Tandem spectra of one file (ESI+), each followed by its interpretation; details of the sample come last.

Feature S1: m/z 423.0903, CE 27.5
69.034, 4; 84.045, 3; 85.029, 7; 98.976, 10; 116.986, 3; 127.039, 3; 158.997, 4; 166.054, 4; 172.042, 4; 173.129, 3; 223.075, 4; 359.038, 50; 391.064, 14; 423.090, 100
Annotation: Losses from the precursor: CH4O to 391.064. Low-mass fragments fit 173.129 C8H17N2O2+, 127.039 C6H7O3+, 85.029 C4H5O2+, 84.045 C4H6NO+, 69.034 C4H5O+.

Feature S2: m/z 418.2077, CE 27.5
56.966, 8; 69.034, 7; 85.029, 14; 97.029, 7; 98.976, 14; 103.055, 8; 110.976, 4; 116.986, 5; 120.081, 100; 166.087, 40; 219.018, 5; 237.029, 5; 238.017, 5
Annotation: Low-mass fragments fit 120.081 C8H10N+, 103.055 C8H7+, 97.029 C5H5O2+, 85.029 C4H5O2+.

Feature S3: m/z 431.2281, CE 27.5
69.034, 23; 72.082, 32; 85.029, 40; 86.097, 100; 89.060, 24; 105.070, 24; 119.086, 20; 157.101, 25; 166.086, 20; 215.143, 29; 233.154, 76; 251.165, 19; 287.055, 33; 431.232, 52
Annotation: Losses from the precursor: C6H12O6 to 251.165. Low-mass fragments fit 157.101 C12H13+, 119.086 C9H11+, 105.070 C8H9+, 89.060 C4H9O2+, 86.097 C5H12N+, 85.029 C4H5O2+, 72.082 C4H10N+, 69.034 C4H5O+.

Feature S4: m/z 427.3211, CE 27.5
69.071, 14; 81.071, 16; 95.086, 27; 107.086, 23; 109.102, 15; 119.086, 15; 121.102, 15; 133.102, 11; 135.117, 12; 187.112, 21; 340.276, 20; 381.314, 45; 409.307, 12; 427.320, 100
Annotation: Ion C28H43O3+, likely [M+H]+ of C28H42O3; structure open.
Annotated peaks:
  427.320 C28H43O3+ precursor
  340.276 C24H36O+•
  187.112 C13H15O+
  135.117 C10H15+
  133.102 C10H13+
  121.102 C9H13+
  119.086 C9H11+
  109.102 C8H13+
  107.086 C8H11+
  95.086 C7H11+
  81.071 C6H9+
  69.071 C5H9+
Candidates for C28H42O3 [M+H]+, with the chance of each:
  CC1(C)CCCC2(C)C1CCC1(C)C3CCC4(C)CCC(C(=O)O)CC4C3=CC(=O)C12: 31%
  not listed: 69%

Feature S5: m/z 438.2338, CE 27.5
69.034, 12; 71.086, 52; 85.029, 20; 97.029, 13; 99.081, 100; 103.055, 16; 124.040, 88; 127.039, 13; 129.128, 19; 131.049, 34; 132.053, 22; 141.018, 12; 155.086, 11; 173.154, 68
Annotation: Low-mass fragments fit 173.154 C10H21O2+, 155.086 C12H11+, 129.128 C8H17O+, 127.039 C6H7O3+, 124.040 C6H6NO2+, 103.055 C8H7+, 99.081 C6H11O+, 97.029 C5H5O2+, 85.029 C4H5O2+, 69.034 C4H5O+.

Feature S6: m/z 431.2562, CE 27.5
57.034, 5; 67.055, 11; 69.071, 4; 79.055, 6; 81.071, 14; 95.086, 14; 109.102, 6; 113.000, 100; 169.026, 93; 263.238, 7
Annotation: Ranked ion formulas (unconfirmed): C22H40O6P+, score 0.52. Top candidate: [M+H]+ of C22H39O6P. If C22H40O6P+: fragment formulas: 263.238 C18H31O+, 169.026 C4H10O5P+, 113.000 CH6O4P+, 109.102 C8H13+, 95.086 C7H11+, 81.071 C6H9+, 79.055 C6H7+, 69.071 C5H9+, 67.055 C5H7+, 57.034 C3H5O+.

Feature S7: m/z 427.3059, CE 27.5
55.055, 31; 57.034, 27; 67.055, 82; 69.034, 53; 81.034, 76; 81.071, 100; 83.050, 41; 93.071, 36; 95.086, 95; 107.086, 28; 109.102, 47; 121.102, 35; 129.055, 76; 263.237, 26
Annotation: Ion C24H43O6+, likely [M+H]+ of C24H42O6; structure open. Likely class: Fatty Acyls.
Annotated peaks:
  263.237 C18H31O+ (loss of C6H12O5)
  129.055 C6H9O3+
  121.102 C9H13+
  109.102 C8H13+
  107.086 C8H11+
  95.086 C7H11+
  93.071 C7H9+
  83.050 C5H7O+
  81.071 C6H9+
  81.034 C5H5O+
  69.034 C4H5O+
  67.055 C5H7+
  57.034 C3H5O+
  55.055 C4H7+
Candidates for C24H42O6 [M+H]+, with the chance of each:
  CCCCCC=CCC=CCCCCCCCC(=O)OCC(O)C1OCC(O)C1O: 20%
  CCCCCC=CCC=CCCCCCCCC(=O)OC(CO)C1OCC(O)C1O: 4%
  CCCCCCC(O)CC=CCCCCCCCC(=O)OC1COC2C(O)COC12: 4%
  not listed: 72%

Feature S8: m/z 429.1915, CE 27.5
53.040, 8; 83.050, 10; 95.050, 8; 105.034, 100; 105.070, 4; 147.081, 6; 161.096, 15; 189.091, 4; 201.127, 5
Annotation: Tentative composition C24H29O7+.
Annotated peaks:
  201.127 C14H17O+
  189.091 C12H13O2+
  161.096 C11H13O+
  147.081 C10H11O+
  105.070 C8H9+
  105.034 C7H5O+
  95.050 C6H7O+
  83.050 C5H7O+
  53.040 C4H5+

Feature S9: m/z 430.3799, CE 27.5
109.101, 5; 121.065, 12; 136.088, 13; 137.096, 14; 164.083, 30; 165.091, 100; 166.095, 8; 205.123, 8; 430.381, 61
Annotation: Low-mass fragments fit 137.096 C9H13O+, 121.065 C8H9O+, 109.101 C8H13+. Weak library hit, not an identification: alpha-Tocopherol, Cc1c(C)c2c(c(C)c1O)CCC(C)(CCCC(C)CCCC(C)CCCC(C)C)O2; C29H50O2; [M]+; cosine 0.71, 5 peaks.

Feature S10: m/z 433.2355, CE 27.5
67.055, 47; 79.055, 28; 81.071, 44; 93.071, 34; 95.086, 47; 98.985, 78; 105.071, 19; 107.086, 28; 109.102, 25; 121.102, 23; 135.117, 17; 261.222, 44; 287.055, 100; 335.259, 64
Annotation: The ion is C21H38O7P+. Likely class: Glycerophospholipids.
Annotated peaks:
  335.259 C21H35O3+ (loss of H3PO4)
  261.222 C18H29O+ (loss of C3H9O6P)
  135.117 C10H15+
  121.102 C9H13+
  109.102 C8H13+
  107.086 C8H11+
  105.071 C8H9+
  98.985 H4O4P+
  95.086 C7H11+
  93.071 C7H9+
  81.071 C6H9+
  79.055 C6H7+
  67.055 C5H7+

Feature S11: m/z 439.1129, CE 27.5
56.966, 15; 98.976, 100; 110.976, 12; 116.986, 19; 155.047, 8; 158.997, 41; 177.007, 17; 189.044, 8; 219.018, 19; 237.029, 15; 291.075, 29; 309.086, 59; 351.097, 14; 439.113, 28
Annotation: Probably not a sample metabolite as such: calcium adduct ion, CaC15H27O12+.

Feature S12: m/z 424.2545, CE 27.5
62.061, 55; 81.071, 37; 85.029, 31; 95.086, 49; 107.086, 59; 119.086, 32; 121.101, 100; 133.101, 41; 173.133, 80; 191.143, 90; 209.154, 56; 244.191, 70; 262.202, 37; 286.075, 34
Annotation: Tentative composition C19H38NO9+.
Annotated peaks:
  262.202 C13H28NO4+ (loss of C6H10O5)
  244.191 C13H26NO3+ (loss of C6H12O6)
  209.154 C13H21O2+
  191.143 C13H19O+
  173.133 C13H17+
  133.101 C10H13+
  121.101 C9H13+
  119.086 C9H11+
  107.086 C8H11+
  95.086 C7H11+
  85.029 C4H5O2+
  81.071 C6H9+

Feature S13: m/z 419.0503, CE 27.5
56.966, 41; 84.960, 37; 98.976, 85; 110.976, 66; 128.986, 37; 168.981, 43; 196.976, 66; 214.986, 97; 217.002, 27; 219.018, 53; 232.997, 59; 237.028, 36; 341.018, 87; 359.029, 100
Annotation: Not annotated.

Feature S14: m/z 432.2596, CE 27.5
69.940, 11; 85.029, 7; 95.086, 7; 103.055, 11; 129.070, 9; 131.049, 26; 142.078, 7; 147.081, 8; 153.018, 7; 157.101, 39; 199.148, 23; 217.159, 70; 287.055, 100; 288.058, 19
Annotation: Low-mass fragments fit 157.101 C12H13+, 129.070 C10H9+, 103.055 C8H7+, 95.086 C7H11+, 85.029 C4H5O2+.

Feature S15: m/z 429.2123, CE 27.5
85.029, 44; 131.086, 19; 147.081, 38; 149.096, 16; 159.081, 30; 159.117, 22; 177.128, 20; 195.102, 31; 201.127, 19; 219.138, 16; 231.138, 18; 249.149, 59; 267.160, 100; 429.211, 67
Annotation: Ion C21H33O9+, likely [M+H]+ of C21H32O9; structure open.
Annotated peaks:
  429.211 C21H33O9+ precursor
  267.160 C15H23O4+ (loss of C6H10O5)
  249.149 C15H21O3+ (loss of C6H12O6)
  231.138 C15H19O2+ (loss of C6H14O7)
  219.138 C14H19O2+
  201.127 C14H17O+
  195.102 C11H15O3+
  177.128 C12H17O+
  159.117 C12H15+
  159.081 C11H11O+
  149.096 C10H13O+
  147.081 C10H11O+
  131.086 C10H11+
  85.029 C4H5O2+

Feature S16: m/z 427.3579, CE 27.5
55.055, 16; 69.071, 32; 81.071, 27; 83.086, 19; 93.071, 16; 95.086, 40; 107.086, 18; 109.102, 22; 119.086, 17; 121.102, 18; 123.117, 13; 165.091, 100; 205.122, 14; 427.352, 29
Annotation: Ion C29H47O2+, likely [M+H]+ of C29H46O2; structure open.
Annotated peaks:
  205.122 C13H17O2+
  165.091 C10H13O2+
  123.117 C9H15+
  121.102 C9H13+
  119.086 C9H11+
  109.102 C8H13+
  107.086 C8H11+
  95.086 C7H11+
  93.071 C7H9+
  83.086 C6H11+
  81.071 C6H9+
  69.071 C5H9+
  55.055 C4H7+
Candidates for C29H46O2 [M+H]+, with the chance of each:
  CC(C)=CCCC(C)=CCCC(C)CCCC1(C)CCc2c(C)c(O)c(C)c(C)c2O1: 44%
  not listed: 56%

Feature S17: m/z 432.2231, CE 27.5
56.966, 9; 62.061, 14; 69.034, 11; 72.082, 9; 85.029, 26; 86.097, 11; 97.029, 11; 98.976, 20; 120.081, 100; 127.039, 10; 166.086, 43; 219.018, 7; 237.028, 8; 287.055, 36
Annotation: Low-mass fragments fit 127.039 C6H7O3+, 120.081 C8H10N+, 97.029 C5H5O2+, 86.097 C5H12N+, 85.029 C4H5O2+, 72.082 C4H10N+, 69.034 C4H5O+.

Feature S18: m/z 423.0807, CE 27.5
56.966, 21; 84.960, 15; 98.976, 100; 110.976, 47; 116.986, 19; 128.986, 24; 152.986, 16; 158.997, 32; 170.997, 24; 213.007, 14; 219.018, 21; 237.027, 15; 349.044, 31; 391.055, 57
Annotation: Probably not a sample metabolite as such: calcium adduct ion, CaC12H21N3O11+.

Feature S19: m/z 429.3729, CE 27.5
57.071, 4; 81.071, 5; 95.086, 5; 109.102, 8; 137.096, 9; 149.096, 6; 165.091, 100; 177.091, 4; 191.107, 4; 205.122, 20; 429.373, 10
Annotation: Ion C29H49O2+, likely [M+H]+ of C29H48O2; structure open. Likely class: Prenol lipids.
Annotated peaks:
  429.373 C29H49O2+ precursor
  205.122 C13H17O2+
  191.107 C12H15O2+
  177.091 C11H13O2+
  165.091 C10H13O2+
  149.096 C10H13O+
  137.096 C9H13O+
  109.102 C8H13+
  95.086 C7H11+
  81.071 C6H9+
  57.071 C4H9+
Candidates, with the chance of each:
  Cc1c(C)c2c(c(C)c1O)CCC(C)(C=CCC(C)CCCC(C)CCCC(C)C)O2 as [M+H]+: 15%
  Cc1c(C)c2c(c(C)c1O)CCC(C)(CCCC(C)CCCC(C)CCCC(C)(C)O)O2 as [M+H-H2O]+: 6%
  Cc1c(C)c2c(c(C)c1O)CCC(C)(CCCC(C)CC(O)CC(C)CCCC(C)C)O2 as [M+H-H2O]+: 3%
  not listed: 76%

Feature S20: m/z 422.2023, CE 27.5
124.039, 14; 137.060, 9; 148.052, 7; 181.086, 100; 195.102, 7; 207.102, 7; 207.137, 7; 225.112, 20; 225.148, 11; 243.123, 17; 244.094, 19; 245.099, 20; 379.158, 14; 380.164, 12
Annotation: Tentative composition C18H32NO10+.
Annotated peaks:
  244.094 C11H16O6+•
  243.123 C12H19O5+ (loss of C6H13NO5)
  225.112 C12H17O4+ (loss of C6H15NO6)
  207.102 C12H15O3+
  195.102 C11H15O3+
  181.086 C10H13O3+
  137.060 C8H9O2+

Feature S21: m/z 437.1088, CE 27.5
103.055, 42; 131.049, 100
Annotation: Ion C20H21O11+, likely [M+H]+ of C20H20O11; structure open.
Annotated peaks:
  131.049 C9H7O+
  103.055 C8H7+

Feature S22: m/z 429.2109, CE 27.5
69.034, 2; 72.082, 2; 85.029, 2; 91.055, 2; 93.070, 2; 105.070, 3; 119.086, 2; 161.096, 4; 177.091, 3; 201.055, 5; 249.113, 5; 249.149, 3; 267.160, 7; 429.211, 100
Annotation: Losses from the precursor: C6H12O6 to 249.149. Low-mass fragments fit 119.086 C9H11+, 105.070 C8H9+, 93.070 C7H9+, 91.055 C7H7+, 85.029 C4H5O2+, 72.082 C4H10N+.

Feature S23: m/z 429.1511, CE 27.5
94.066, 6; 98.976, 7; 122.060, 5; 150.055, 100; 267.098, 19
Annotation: Losses from the precursor: C6H10O5 to 267.098. Low-mass fragments fit 122.060 C7H8NO+, 94.066 C6H8N+.

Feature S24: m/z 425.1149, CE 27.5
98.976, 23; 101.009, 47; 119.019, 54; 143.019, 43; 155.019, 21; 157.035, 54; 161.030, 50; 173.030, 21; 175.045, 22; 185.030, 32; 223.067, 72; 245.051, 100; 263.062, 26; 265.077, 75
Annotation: Losses from the precursor: C6H10O5 to 263.062, C6H12O6 to 245.051, C12H20O10 to 101.009.

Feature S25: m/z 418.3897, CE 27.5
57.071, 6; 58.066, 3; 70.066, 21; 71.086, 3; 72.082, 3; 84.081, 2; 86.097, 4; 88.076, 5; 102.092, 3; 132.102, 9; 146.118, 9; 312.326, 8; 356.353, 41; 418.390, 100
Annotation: Likely CCCCCCCCCCCCCCCCN(CCOCCO)CCOCCO or a close isomer (C24H51NO4, [M+H]+). Likely class: Organonitrogen compounds.
Annotated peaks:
  418.390 C24H52NO4+ precursor
  356.353 C22H46NO2+ (loss of C2H6O2)
  312.326 C20H42NO+ (loss of C4H10O3)
  146.118 C7H16NO2+
  132.102 C6H14NO2+
  102.092 C5H12NO+
  88.076 C4H10NO+
  86.097 C5H12N+
  84.081 C5H10N+
  72.082 C4H10N+
  71.086 C5H11+
  70.066 C4H8N+
  58.066 C3H8N+
  57.071 C4H9+
Candidates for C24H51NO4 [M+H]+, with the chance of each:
  CCCCCCCCCCCCCCCCN(CCOCCO)CCOCCO: 74%
  not listed: 26%

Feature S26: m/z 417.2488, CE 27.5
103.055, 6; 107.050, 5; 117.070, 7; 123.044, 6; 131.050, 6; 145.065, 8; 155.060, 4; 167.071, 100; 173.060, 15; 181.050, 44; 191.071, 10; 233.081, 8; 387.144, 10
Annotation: Tentative composition C21H37O8+.
Annotated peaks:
  191.071 C11H11O3+
  181.050 C9H9O4+
  173.060 C11H9O2+
  167.071 C9H11O3+
  145.065 C10H9O+
  131.050 C9H7O+
  123.044 C7H7O2+
  117.070 C9H9+
  107.050 C7H7O+
  103.055 C8H7+

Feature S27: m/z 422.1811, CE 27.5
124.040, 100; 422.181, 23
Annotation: Tentative composition C21H28NO8+.
Annotated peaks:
  422.181 C21H28NO8+ precursor
  124.040 C6H6NO2+

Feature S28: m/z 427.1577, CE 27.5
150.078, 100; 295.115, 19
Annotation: Tentatively CC(O)C(NC(=O)N(C)c1ncnc2c1ncn2C1OC(CO)C(O)C1O)C(=O)O (C16H22N6O8, [M+H]+). Likely class: Purine nucleosides.
Annotated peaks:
  295.115 C11H15N6O4+ (loss of C5H8O4)
  150.078 C6H8N5+
Candidates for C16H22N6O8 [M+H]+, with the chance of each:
  CC(O)C(NC(=O)N(C)c1ncnc2c1ncn2C1OC(CO)C(O)C1O)C(=O)O: 51%
  not listed: 49%

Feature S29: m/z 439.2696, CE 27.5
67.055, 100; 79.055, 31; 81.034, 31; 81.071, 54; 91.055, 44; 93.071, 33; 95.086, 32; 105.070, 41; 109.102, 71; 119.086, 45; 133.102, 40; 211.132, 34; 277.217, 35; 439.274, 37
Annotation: Ion C24H39O7+, likely [M+H]+ of C24H38O7; structure open.
Annotated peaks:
  439.274 C24H39O7+ precursor
  277.217 C18H29O2+ (loss of C6H10O5)
  133.102 C10H13+
  119.086 C9H11+
  109.102 C8H13+
  105.070 C8H9+
  95.086 C7H11+
  93.071 C7H9+
  91.055 C7H7+
  81.071 C6H9+
  81.034 C5H5O+
  79.055 C6H7+
  67.055 C5H7+

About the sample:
Species named by the depositors: Euonymus alatus
Mass spectrometer: Q Exactive
Project: Reference metabolome of Euonymus alatus, several tissues, redundant spectra removed
